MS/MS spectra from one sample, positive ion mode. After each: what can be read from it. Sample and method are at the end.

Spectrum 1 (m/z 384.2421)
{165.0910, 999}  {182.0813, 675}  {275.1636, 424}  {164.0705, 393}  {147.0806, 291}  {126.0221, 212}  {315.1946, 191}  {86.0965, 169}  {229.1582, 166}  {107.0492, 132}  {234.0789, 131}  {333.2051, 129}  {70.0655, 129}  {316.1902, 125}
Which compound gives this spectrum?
Small ions: 86.0965 C5H12N+, 70.0655 C4H8N+. Commonly read as 86.0965 (leucine or isoleucine immonium), though other structures fit. No confident formula. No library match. It comes off at 179 s.

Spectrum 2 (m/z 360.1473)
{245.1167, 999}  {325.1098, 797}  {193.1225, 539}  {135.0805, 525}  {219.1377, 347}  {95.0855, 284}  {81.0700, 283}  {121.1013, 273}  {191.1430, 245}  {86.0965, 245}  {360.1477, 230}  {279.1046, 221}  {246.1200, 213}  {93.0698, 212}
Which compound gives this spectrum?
Ion C16H26NO6S+, likely [M+H]+ of C16H25NO6S; structure open. A better scan would help confirm this. It comes off at 179 s.
Annotated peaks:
360.1477 C16H26NO6S+ (precursor)
325.1098 C16H21O5S+ (loss of H2O + NH3)
279.1046 C15H19O3S+ (loss of CH7NO3)
245.1167 C15H17O3+ (loss of CH9NO3S)
219.1377 C14H19O2+ (loss of C2H7NO4S)
193.1225 C12H17O2+ (loss of C4H9NO4S)
191.1430 C13H19O+ (loss of C3H7NO5S)
135.0805 C9H11O+
95.0855 C7H11+
93.0698 C7H9+
86.0965 C5H12N+
81.0700 C6H9+
Structure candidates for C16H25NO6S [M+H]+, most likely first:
0.14 COc1cc(CCCCCCC(=O)NCCS(=O)(=O)O)ccc1O (in silico)
0.86 other

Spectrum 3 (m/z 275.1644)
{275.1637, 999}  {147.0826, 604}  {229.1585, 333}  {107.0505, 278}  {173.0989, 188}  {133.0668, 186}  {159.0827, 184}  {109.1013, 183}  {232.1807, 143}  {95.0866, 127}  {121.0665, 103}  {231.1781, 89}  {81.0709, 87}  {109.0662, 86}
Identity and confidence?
Ion formula C17H23O3+; adduct and structure open. A better scan would help confirm this. It comes off at 179 s.

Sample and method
Sample origin: Mus musculus
Acquired on: Q-Exactive
Preparation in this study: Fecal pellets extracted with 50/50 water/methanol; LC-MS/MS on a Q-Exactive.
Extract: 50/50 water/methanol
Setting: On counter
Material: feces
Treatment: room air control
Cage: 11
Genotype: LDLR knockout
Medium: high-fat diet
Latitude and longitude as deposited: 32.84 N, 117.26 W
Time: collection 2
Dose: 4 weeks
Title: Mouse Fecal Metabolites
